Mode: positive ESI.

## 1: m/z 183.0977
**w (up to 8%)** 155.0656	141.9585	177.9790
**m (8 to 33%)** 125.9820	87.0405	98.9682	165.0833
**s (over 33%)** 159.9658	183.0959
Likely inorganic or metal-containing ion. This scan alone may not settle the call. Eluted at 51 s.

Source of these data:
Mass spectrometer: maXis
Sample: run type: blank
Data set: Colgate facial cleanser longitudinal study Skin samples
